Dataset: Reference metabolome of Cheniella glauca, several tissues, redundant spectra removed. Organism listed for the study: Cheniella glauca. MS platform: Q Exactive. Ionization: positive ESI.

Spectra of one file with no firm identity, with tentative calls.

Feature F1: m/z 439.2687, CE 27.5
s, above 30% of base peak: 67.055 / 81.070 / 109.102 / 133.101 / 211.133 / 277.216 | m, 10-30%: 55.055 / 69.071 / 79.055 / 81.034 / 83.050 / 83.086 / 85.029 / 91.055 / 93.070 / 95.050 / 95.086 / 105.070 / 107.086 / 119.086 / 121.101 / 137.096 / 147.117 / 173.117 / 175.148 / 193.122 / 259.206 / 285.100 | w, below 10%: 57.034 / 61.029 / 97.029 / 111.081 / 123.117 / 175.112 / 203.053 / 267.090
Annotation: C24H39O7+; most likely C24H38O7 as [M+H]+. No structure assigned.
Fragment ions: 55.055: C4H7+; 57.034: C3H5O+; 61.029: C2H5O2+; 67.055: C5H7+; 69.071: C5H9+; 79.055: C6H7+; 81.034: C5H5O+; 81.070: C6H9+; 83.050: C5H7O+; 83.086: C6H11+; 85.029: C4H5O2+; 91.055: C7H7+; 93.070: C7H9+; 95.050: C6H7O+; 95.086: C7H11+; 97.029: C5H5O2+; 105.070: C8H9+; 107.086: C8H11+; 109.102: C8H13+; 111.081: C7H11O+; 119.086: C9H11+; 121.101: C9H13+; 123.117: C9H15+; 133.101: C10H13+; 137.096: C9H13O+; 147.117: C11H15+; 173.117: C9H17O3+; 175.112: C12H15O+; 175.148: C13H19+; 193.122: C12H17O2+; 211.133: C12H19O3+; 259.206: C18H27O+; 277.216: C18H29O2+

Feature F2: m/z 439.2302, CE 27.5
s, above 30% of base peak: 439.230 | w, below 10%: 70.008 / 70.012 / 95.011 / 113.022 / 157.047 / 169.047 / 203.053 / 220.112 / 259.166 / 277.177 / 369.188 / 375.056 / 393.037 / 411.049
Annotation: C21H36NaO8+; most likely C21H36O8 as [M+Na]+. No structure assigned.
Fragment ions: 95.011: C3H4NaO2+; 113.022: C3H6NaO3+; 157.047: C5H10NaO4+; 169.047: C6H10NaO4+; 203.053: C6H12NaO6+; 259.166: C15H24NaO2+; 277.177: C15H26NaO3+; 369.188: C17H30NaO7+ loss of C4H6O; 439.230: C21H36NaO8+ precursor

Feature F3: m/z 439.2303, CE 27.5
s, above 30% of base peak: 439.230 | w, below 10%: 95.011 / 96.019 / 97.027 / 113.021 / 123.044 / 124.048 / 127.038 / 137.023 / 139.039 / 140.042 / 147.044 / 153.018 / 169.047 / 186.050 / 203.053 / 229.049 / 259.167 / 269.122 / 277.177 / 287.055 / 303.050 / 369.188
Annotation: Mass differences fit C6H10O5 to 277.177, C6H12O6 to 259.167. Fragments with one fitting formula: 139.039 C7H7O3+, 123.044 C7H7O2+.

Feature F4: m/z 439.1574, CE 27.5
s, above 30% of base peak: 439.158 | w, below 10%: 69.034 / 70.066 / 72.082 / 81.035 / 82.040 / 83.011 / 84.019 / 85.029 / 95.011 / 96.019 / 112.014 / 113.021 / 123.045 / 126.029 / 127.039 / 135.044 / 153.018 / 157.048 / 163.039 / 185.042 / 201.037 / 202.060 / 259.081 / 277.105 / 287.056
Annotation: Mass differences fit C6H10O5 to 277.105. Fragments with one fitting formula: 127.039 C6H7O3+, 82.040 C3H4N3+.

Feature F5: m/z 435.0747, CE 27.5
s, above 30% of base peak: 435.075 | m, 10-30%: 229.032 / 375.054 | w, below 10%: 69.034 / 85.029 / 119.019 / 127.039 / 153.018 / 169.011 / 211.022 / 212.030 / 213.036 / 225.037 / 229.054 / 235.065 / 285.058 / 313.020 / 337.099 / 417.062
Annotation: Ion formula probably C14H20NaO14+.
Fragment ions: 69.034: C4H5O+; 85.029: C4H5O2+; 127.039: C6H7O3+; 153.018: C7H5O4+; 169.011: C5H6NaO5+; 211.022: C7H8NaO6+; 213.036: C7H10NaO6+; 225.037: C8H10NaO6+; 229.032: C7H10NaO7+; 285.058: C10H14NaO8+; 375.054: C12H16NaO12+ loss of C2H4O2; 435.075: C14H20NaO14+ precursor

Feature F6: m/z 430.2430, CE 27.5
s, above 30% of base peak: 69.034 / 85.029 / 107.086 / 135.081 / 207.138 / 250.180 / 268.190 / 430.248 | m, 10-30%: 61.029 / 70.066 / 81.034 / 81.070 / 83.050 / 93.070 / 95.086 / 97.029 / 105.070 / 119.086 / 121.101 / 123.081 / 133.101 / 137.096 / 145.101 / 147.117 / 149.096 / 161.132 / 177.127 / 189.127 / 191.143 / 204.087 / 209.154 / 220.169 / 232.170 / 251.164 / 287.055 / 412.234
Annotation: Mass differences fit C6H10O5 to 268.190, C6H12O6 to 250.180. Fragments with one fitting formula: 161.132 C12H17+, 149.096 C10H13O+, 147.117 C11H15+, 137.096 C9H13O+, 135.081 C9H11O+, 133.101 C10H13+, 123.081 C8H11O+, 121.101 C9H13+, 119.086 C9H11+, 107.086 C8H11+, 105.070 C8H9+, 97.029 C5H5O2+, 95.086 C7H11+, 93.070 C7H9+, 83.050 C5H7O+.

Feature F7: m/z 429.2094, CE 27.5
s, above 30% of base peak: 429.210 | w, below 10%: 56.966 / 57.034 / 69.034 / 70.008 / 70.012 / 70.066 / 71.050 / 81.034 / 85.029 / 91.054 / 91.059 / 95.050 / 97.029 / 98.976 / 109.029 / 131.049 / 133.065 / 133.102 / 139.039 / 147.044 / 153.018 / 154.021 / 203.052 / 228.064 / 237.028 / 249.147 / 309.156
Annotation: Mass differences fit C6H12O6 to 249.147. Fragments with one fitting formula: 139.039 C7H7O3+, 133.102 C10H13+, 109.029 C6H5O2+, 97.029 C5H5O2+, 91.054 C7H7+.

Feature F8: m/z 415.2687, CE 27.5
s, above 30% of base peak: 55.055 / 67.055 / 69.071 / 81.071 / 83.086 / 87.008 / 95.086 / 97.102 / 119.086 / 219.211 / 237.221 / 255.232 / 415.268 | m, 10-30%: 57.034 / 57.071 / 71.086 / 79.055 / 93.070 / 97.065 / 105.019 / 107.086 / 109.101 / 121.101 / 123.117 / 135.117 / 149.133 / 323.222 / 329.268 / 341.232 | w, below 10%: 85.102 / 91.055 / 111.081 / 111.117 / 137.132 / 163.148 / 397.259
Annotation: C22H39O7+; most likely C22H38O7 as [M+H]+. No structure assigned.
Fragment ions: 55.055: C4H7+; 57.034: C3H5O+; 57.071: C4H9+; 67.055: C5H7+; 69.071: C5H9+; 71.086: C5H11+; 79.055: C6H7+; 81.071: C6H9+; 83.086: C6H11+; 85.102: C6H13+; 87.008: C3H3O3+; 91.055: C7H7+; 93.070: C7H9+; 95.086: C7H11+; 97.065: C6H9O+; 97.102: C7H13+; 105.019: C3H5O4+; 107.086: C8H11+; 109.101: C8H13+; 111.081: C7H11O+; 111.117: C8H15+; 119.086: C9H11+; 121.101: C9H13+; 123.117: C9H15+; 135.117: C10H15+; 137.132: C10H17+; 149.133: C11H17+; 163.148: C12H19+; 219.211: C16H27+; 237.221: C16H29O+; 255.232: C16H31O2+; 323.222: C19H31O4+ loss of C3H8O3; 329.268: C19H37O4+ loss of C3H2O3; 341.232: C19H33O5+ loss of C3H6O2; 397.259: C22H37O6+ loss of H2O; 415.268: C22H39O7+ precursor

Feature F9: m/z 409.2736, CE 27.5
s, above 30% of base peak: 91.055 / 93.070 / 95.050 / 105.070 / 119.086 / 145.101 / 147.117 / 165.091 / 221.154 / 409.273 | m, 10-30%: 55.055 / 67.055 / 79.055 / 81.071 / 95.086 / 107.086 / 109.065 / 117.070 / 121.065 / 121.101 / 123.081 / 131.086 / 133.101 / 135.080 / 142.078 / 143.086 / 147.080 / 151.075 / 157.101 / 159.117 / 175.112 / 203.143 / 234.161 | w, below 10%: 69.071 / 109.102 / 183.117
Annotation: C27H37O3+; most likely C27H36O3 as [M+H]+. No structure assigned.
Possible structures for C27H36O3 [M+H]+ (probability): 23% Apo-10'-violaxanthal, CC(C=CC=O)=CC=CC=C(C)C=CC=C(C)C=CC12OC1(C)CC(O)CC2(C)C; 5% CC(C=CC=O)=CC=CC=C(C)C=CC=C(C)C1C=C2C(C)(C)CC(O)CC2(C)O1 (in silico); 3% CC(=O)CCCC(C)(C)C(=O)C=CC(C)=CC=CC(C)=CC=CC=C(C)C=CC=O; 69% something else
Fragment ions: 55.055: C4H7+; 67.055: C5H7+; 69.071: C5H9+; 79.055: C6H7+; 81.071: C6H9+; 91.055: C7H7+; 93.070: C7H9+; 95.050: C6H7O+; 95.086: C7H11+; 105.070: C8H9+; 107.086: C8H11+; 109.065: C7H9O+; 109.102: C8H13+; 117.070: C9H9+; 119.086: C9H11+; 121.065: C8H9O+; 121.101: C9H13+; 123.081: C8H11O+; 131.086: C10H11+; 133.101: C10H13+; 135.080: C9H11O+; 142.078: C11H10+•; 143.086: C11H11+; 145.101: C11H13+; 147.080: C10H11O+; 147.117: C11H15+; 151.075: C9H11O2+; 157.101: C12H13+; 159.117: C12H15+; 165.091: C10H13O2+; 175.112: C12H15O+; 183.117: C14H15+; 203.143: C14H19O+; 221.154: C14H21O2+; 234.161: C15H22O2+•; 409.273: C27H37O3+ precursor

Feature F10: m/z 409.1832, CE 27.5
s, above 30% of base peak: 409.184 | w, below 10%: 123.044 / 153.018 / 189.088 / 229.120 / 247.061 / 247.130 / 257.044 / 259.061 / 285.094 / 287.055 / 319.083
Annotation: Ion formula probably C19H30NaO8+.
Fragment ions: 123.044: C7H7O2+; 153.018: C7H5O4+; 189.088: C10H14NaO2+; 229.120: C13H18NaO2+; 247.130: C13H20NaO3+; 285.094: C11H18NaO7+; 409.184: C19H30NaO8+ precursor

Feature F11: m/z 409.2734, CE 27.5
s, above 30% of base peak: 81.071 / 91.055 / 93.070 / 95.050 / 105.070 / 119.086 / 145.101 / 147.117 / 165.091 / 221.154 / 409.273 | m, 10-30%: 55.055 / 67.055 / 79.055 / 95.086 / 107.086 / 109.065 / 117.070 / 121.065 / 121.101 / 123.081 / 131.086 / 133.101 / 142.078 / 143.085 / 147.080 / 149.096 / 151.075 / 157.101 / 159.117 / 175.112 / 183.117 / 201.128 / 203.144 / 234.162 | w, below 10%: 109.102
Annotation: C27H37O3+; most likely C27H36O3 as [M+H]+. No structure assigned.
Possible structures for C27H36O3 [M+H]+ (probability): 23% Apo-10'-violaxanthal, CC(C=CC=O)=CC=CC=C(C)C=CC=C(C)C=CC12OC1(C)CC(O)CC2(C)C; 5% CC(C=CC=O)=CC=CC=C(C)C=CC=C(C)C1C=C2C(C)(C)CC(O)CC2(C)O1 (in silico); 3% CC(=O)CCCC(C)(C)C(=O)C=CC(C)=CC=CC(C)=CC=CC=C(C)C=CC=O; 69% something else
Fragment ions: 55.055: C4H7+; 67.055: C5H7+; 79.055: C6H7+; 81.071: C6H9+; 91.055: C7H7+; 93.070: C7H9+; 95.050: C6H7O+; 95.086: C7H11+; 105.070: C8H9+; 107.086: C8H11+; 109.065: C7H9O+; 109.102: C8H13+; 117.070: C9H9+; 119.086: C9H11+; 121.065: C8H9O+; 121.101: C9H13+; 123.081: C8H11O+; 131.086: C10H11+; 133.101: C10H13+; 142.078: C11H10+•; 143.085: C11H11+; 145.101: C11H13+; 147.080: C10H11O+; 147.117: C11H15+; 149.096: C10H13O+; 151.075: C9H11O2+; 157.101: C12H13+; 159.117: C12H15+; 165.091: C10H13O2+; 175.112: C12H15O+; 183.117: C14H15+; 201.128: C14H17O+; 203.144: C14H19O+; 221.154: C14H21O2+; 234.162: C15H22O2+•; 409.273: C27H37O3+ precursor

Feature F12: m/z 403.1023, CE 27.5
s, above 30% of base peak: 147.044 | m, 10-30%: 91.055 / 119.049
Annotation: C20H19O9+; most likely C20H18O9 as [M+H]+. No structure assigned. Likely class: Cinnamic acids and derivatives.
Possible structures for C20H18O9 [M+H]+ (probability): 12% Cimicifugic acid K, O=C(C=Cc1ccc(O)cc1)OC(C(=O)O)C(O)(Cc1ccc(O)cc1)C(=O)O; 88% something else
Fragment ions: 91.055: C7H7+; 119.049: C8H7O+; 147.044: C9H7O2+

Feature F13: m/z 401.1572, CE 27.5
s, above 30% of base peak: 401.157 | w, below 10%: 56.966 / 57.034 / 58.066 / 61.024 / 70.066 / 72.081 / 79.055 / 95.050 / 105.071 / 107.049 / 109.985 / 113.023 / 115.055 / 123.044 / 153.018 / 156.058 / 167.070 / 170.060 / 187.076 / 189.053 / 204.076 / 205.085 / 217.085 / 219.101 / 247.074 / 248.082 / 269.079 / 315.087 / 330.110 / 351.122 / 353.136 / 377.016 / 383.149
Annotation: Fragments with one fitting formula: 123.044 C7H7O2+, 113.023 C5H5O3+, 107.049 C7H7O+, 79.055 C6H7+, 72.081 C4H10N+.

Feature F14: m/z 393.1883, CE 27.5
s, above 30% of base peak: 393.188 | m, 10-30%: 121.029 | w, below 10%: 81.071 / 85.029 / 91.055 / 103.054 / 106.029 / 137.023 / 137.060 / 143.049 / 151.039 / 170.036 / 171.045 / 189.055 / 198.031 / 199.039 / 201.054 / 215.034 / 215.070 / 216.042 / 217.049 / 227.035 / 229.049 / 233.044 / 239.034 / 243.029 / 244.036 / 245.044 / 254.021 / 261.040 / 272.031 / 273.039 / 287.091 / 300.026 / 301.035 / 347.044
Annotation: Reads as calcium adduct ion (CaC13H34N2O7Na+).

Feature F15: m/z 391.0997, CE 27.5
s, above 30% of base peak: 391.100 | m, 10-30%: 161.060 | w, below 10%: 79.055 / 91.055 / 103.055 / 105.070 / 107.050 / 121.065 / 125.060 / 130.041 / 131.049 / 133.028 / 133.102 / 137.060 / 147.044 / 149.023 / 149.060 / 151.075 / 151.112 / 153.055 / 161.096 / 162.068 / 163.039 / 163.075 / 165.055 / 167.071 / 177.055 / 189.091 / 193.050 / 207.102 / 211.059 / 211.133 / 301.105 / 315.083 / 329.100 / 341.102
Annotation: Ion formula probably C17H20NaO9+.
Fragment ions: 79.055: C6H7+; 91.055: C7H7+; 103.055: C8H7+; 105.070: C8H9+; 107.050: C7H7O+; 121.065: C8H9O+; 125.060: C7H9O2+; 131.049: C9H7O+; 133.028: C8H5O2+; 133.102: C10H13+; 137.060: C8H9O2+; 147.044: C9H7O2+; 149.023: C8H5O3+; 149.060: C9H9O2+; 151.075: C9H11O2+; 151.112: C10H15O+; 153.055: C8H9O3+; 161.060: C10H9O2+; 161.096: C11H13O+; 162.068: C10H10O2+•; 163.039: C9H7O3+; 163.075: C10H11O2+; 165.055: C9H9O3+; 167.071: C9H11O3+; 177.055: C10H9O3+; 189.091: C12H13O2+; 193.050: C10H9O4+; 207.102: C12H15O3+; 301.105: C15H18NaO5+ loss of C2H2O4; 315.083: C15H16NaO6+ loss of C2H4O3; 329.100: C16H18NaO6+ loss of CH2O3; 391.100: C17H20NaO9+ precursor
